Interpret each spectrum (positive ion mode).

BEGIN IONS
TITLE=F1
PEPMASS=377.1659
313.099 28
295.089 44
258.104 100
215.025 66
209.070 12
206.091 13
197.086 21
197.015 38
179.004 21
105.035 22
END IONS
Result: Formula candidates: C18H25N4O3S+ (100% of fragment height). Retention 278 s.

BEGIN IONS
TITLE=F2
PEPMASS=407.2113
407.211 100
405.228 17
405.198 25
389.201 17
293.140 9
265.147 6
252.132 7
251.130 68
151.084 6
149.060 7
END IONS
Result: Best ion formula, uncertain: C22H31O7+. This scan alone may not settle the call. Retention 248 s.
Annotated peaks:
- 407.211: C22H31O7+ precursor
- 389.201: C22H29O6+ (H2O lost)
- 293.140: C16H21O5+
- 265.147: C15H21O4+
- 251.130: C14H19O4+
- 149.060: C9H9O2+

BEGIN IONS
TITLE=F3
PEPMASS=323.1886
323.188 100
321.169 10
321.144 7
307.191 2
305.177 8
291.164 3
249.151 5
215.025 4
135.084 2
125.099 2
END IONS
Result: Best ion formula, uncertain: C18H27O5+. This scan alone may not settle the call. Retention 246 s.

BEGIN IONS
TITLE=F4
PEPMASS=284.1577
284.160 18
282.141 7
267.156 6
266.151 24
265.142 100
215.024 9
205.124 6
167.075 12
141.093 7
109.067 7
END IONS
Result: Best ion formula, uncertain: C15H23O5+. The selected precursor is its M+1 isotope peak. Retention 173 s.

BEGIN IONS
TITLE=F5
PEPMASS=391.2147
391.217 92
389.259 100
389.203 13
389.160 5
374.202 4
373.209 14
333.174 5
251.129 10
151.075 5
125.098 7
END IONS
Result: Best ion formula, uncertain: C22H31O6+. This scan alone may not settle the call. Retention 250 s.

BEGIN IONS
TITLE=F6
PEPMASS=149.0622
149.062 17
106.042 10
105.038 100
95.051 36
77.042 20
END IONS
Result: Formula candidates: C6H13O2S+ (81% of fragment height). Retention 243 s.

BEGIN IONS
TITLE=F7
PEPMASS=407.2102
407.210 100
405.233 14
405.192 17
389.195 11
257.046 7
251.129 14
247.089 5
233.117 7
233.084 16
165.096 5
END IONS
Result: Best ion formula, uncertain: C22H31O7+. This scan alone may not settle the call. Retention 254 s.
Annotated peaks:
- 407.210: C22H31O7+ precursor
- 389.195: C22H29O6+ (H2O lost)
- 251.129: C14H19O4+
- 233.117: C14H17O3+
- 233.084: C13H13O4+

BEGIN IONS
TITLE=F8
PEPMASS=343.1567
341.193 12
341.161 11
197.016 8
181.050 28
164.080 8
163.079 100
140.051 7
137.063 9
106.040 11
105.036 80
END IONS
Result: [M+H]+ of C20H22O5; best candidate, uncertain: Di(propylene glycol) dibenzoate, CC(COCC(C)OC(=O)c1ccccc1)OC(=O)c1ccccc1. Some main peaks are unassigned, so the spectrum may be mixed. Retention 174 s.

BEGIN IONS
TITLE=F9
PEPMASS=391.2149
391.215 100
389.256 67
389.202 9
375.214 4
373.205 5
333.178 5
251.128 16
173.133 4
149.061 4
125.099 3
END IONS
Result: Best ion formula, uncertain: C22H31O6+. This scan alone may not settle the call. Retention 257 s.

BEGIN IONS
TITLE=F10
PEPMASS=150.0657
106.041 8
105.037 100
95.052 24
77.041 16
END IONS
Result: Likely formula C7H7N3O ([M+H]+, ion C7H8N3O+). Some main peaks are unassigned, so the spectrum may be mixed. Retention 222 s.

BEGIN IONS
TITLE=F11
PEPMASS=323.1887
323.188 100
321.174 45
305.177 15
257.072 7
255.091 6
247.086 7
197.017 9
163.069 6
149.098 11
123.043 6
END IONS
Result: Best ion formula, uncertain: C18H27O5+. This scan alone may not settle the call. Retention 252 s.

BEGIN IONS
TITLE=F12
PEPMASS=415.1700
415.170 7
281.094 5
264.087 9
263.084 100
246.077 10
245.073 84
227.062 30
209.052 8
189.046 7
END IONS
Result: Formula candidates: C22H27N2O4S+ (95% of fragment height). Retention 212 s.

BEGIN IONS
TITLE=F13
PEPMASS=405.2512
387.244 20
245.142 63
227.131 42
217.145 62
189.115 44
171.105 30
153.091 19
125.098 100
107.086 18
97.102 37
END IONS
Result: Ion formula C20H37O8+; adduct and structure open. This scan alone may not settle the call. Retention 279 s.

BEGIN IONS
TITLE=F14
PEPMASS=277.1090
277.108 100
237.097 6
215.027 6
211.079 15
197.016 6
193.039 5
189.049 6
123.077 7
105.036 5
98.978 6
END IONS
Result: Best ion formula, uncertain: C15H17O5+. This scan alone may not settle the call. Retention 235 s.

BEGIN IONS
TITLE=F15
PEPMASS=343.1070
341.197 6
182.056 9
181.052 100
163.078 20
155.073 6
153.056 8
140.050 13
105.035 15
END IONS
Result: Ion formula C15H19O9+; adduct and structure open. This scan alone may not settle the call. Some main peaks are unassigned, so the spectrum may be mixed. Retention 198 s.

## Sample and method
Organism: Homo sapiens
Mass spectrometer: maXis
Preparation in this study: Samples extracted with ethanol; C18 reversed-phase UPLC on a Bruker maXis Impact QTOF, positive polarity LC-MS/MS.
Study design: Untargeted metabolomics of late preterm infants sampled at three body sites: skin, oral cavity and stool. The design compares the metabolite profiles of the body sites, with solvent and swab blanks and standard mixes as controls.
Clinical group: healthy late preterm infant
Method: C18 RP-UPLC maXis Impact positive mode
Material: skin swab
